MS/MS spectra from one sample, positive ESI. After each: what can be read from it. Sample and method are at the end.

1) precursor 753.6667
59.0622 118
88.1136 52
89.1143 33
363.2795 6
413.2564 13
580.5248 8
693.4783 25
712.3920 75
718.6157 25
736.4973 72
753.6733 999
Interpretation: Ion formula probably C45H89N2O6+. Another ion of the same compound would help confirm this. Eluted at 569 s.

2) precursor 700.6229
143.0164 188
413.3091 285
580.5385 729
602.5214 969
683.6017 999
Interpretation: Ion formula probably C42H86NO4S+. This scan alone may not settle the call. (p = 0.86). Eluted at 598 s.
Fragment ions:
143.0164 = C6H7O2S+
602.5214 = C35H72NO4S+ (C7H14 lost)
683.6017 = C42H83O4S+ (NH3 lost)

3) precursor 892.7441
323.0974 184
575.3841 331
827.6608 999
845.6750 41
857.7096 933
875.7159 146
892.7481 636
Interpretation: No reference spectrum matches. No formula scored well. Mass differences fit NH3 to 875.7159, H2O + NH3 to 857.7096. Eluted at 643 s.

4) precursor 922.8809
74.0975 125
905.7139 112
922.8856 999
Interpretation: Ion formula C58H116NO6+; adduct and structure open. This scan alone may not settle the call. (p = 0.94). Eluted at 654 s.

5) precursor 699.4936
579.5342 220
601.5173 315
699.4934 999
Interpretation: C37H73NaO8P+; most likely C37H73O8P as [M+Na]+. No structure assigned. Class: Glycerophospholipids. (p = 0.80). Eluted at 689 s.
Fragment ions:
579.5342 = C35H72NaO4+
601.5173 = C37H70NaO4+ (H3PO4 lost)
699.4934 = precursor

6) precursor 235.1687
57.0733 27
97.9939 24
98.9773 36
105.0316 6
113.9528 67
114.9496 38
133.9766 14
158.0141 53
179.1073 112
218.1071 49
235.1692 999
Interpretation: Ion formula C15H23O2+; adduct and structure open. This scan alone may not settle the call. Eluted at 693 s.

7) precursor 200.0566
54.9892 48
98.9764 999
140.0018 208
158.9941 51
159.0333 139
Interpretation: Likely calcium adduct ion: CaC5H15NO3Na+. (p = 0.61). Eluted at 735 s.

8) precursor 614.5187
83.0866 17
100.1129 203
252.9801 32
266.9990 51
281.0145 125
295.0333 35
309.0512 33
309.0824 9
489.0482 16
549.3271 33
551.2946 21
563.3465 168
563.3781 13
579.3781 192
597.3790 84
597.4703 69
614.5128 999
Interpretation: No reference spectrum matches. No formula scored well. By mass alone: 100.1129 C6H14N+, 83.0866 C6H11+. Eluted at 748 s.

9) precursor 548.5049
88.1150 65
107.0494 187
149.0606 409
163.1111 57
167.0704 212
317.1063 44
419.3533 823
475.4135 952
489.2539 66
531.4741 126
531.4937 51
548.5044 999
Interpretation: [M+NH4]+ of C35H62O3; probably Irganox 1076, CCCCCCCCCCCCCCCCCCOC(=O)CCc1cc(C(C)(C)C)c(O)c(C(C)(C)C)c1 or a near isomer. Class: Fatty Acyls. (p = 0.87). Eluted at 772 s.
Structure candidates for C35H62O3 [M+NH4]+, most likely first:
45% Irganox 1076, CCCCCCCCCCCCCCCCCCOC(=O)CCc1cc(C(C)(C)C)c(O)c(C(C)(C)C)c1
3% octadecyl 3-(2,3-ditert-butyl-4-hydroxyphenyl)propanoate, CCCCCCCCCCCCCCCCCCOC(=O)CCc1ccc(O)c(C(C)(C)C)c1C(C)(C)C
52% not listed
Fragment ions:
107.0494 = C7H7O+
149.0606 = C9H9O2+
163.1111 = C11H15O+
167.0704 = C9H11O3+
419.3533 = C27H47O3+
475.4135 = C31H55O3+ (C4H11N lost)
531.4741 = C35H63O3+ (NH3 lost)
548.5044 = precursor

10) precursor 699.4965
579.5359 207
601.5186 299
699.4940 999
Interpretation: C37H73NaO8P+; most likely C37H73O8P as [M+Na]+. No structure assigned. (p = 0.80). Eluted at 800 s.
Fragment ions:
579.5359 = C35H72NaO4+
601.5186 = C37H70NaO4+ (H3PO4 lost)
699.4940 = precursor

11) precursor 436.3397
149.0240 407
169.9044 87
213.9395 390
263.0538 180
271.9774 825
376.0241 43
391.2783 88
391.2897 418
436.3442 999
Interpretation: Ion formula C26H46NO4+; adduct and structure open. This scan alone may not settle the call. Some main peaks are unassigned, so the spectrum may be mixed. Eluted at 804 s.

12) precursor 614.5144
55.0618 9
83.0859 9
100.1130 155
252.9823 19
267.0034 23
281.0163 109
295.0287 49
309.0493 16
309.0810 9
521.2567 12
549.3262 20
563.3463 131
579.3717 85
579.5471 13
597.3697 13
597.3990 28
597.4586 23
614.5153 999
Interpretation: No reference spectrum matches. No formula scored well. By mass alone: 100.1130 C6H14N+, 83.0859 C6H11+. Eluted at 812 s.

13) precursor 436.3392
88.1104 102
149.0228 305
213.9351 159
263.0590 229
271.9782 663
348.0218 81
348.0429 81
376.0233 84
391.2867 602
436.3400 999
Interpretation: Ion formula C26H46NO4+; adduct and structure open. This scan alone may not settle the call. Eluted at 854 s.

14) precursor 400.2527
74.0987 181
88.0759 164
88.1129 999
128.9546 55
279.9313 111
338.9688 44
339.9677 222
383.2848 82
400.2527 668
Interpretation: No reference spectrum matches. No formula scored well. By mass alone: 88.1129 C5H14N+, 88.0759 C4H10NO+. Eluted at 882 s.

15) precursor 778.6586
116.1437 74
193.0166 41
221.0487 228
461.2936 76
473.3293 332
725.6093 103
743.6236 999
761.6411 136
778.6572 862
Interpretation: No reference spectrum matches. No formula scored well. Mass differences fit H2O + NH3 to 743.6236. By mass alone: 116.1437 C7H18N+. Eluted at 901 s.

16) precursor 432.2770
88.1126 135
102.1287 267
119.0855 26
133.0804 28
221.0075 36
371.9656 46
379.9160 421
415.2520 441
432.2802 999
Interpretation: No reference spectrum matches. No formula scored well. Mass differences fit NH3 to 415.2520. By mass alone: 119.0855 C9H11+, 102.1287 C6H16N+, 88.1126 C5H14N+. Eluted at 905 s.

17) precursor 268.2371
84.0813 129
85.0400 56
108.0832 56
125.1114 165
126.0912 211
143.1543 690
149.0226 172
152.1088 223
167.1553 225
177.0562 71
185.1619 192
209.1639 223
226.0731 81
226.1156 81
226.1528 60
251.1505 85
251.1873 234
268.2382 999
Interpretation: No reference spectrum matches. No formula scored well. Mass differences fit C3H9N to 209.1639. By mass alone: 143.1543 C8H19N2+, 85.0400 C3H5N2O+, 84.0813 C5H10N+. Possible markers: 84.0813 (lysine or pipecolate immonium). Eluted at 928 s.

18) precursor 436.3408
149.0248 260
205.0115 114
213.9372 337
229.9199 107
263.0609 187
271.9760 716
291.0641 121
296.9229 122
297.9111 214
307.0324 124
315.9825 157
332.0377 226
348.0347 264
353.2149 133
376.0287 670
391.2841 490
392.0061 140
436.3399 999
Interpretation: Ion formula probably C26H46NO4+. Some main peaks are unassigned, so the spectrum may be mixed. Eluted at 952 s.

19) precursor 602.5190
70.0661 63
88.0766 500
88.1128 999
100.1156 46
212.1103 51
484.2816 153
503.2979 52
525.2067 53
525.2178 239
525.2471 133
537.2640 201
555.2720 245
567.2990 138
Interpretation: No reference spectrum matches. No formula scored well. By mass alone: 88.1128 C5H14N+, 88.0766 C4H10NO+, 70.0661 C4H8N+. Eluted at 953 s.

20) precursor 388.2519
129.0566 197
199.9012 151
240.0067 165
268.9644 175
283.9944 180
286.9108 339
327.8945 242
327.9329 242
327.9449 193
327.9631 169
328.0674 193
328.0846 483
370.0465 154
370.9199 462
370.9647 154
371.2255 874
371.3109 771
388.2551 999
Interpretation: Ion formula probably C16H38NO9+. This scan alone may not settle the call. Some main peaks are unassigned, so the spectrum may be mixed. Eluted at 961 s.

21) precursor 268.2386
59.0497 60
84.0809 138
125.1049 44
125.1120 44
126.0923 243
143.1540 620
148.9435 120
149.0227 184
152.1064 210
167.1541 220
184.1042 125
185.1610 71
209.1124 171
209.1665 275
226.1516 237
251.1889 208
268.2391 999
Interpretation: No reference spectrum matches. Candidate ion formulas, none certain: C15H30N3O+ (score 0.19, explains 51%). Mass differences fit C3H9N to 209.1665. By mass alone: 167.1541 C10H19N2+, 143.1540 C8H19N2+, 126.0923 C7H12NO+, 84.0809 C5H10N+, 59.0497 C3H7O+. Possible markers: 84.0809 (lysine or pipecolate immonium). Eluted at 986 s.

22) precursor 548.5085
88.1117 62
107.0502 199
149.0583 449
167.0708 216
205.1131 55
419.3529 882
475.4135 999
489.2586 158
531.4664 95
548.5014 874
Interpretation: [M+NH4]+ of C35H62O3; probably Irganox 1076, CCCCCCCCCCCCCCCCCCOC(=O)CCc1cc(C(C)(C)C)c(O)c(C(C)(C)C)c1 or a near isomer. Class: Fatty Acyls. (p = 0.88). Eluted at 1037 s.
Structure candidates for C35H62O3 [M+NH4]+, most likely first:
40% Irganox 1076, CCCCCCCCCCCCCCCCCCOC(=O)CCc1cc(C(C)(C)C)c(O)c(C(C)(C)C)c1
60% not listed
Fragment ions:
107.0502 = C7H7O+
167.0708 = C9H11O3+
419.3529 = C27H47O3+
475.4135 = C31H55O3+ (C4H11N lost)
548.5014 = precursor

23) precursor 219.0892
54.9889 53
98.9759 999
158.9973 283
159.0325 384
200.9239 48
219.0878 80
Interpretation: Reads as metal adduct ion. (p = 0.71). Eluted at 1067 s.

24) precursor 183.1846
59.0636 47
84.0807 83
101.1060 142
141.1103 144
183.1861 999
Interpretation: Ion formula probably C11H23N2+. This scan alone may not settle the call. Eluted at 1071 s.

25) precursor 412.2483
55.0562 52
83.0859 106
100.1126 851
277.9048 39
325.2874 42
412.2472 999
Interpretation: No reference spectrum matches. Candidate ion formulas, none certain: C25H34NO4+ (score 0.52, explains 52%). The first would be C25H33NO4 as [M+H]+. Assuming C25H34NO4+: fragment formulas: 100.1126 C6H14N+, 83.0859 C6H11+. Eluted at 1076 s.

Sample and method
Run type: standard
Material: lipid standards
Method: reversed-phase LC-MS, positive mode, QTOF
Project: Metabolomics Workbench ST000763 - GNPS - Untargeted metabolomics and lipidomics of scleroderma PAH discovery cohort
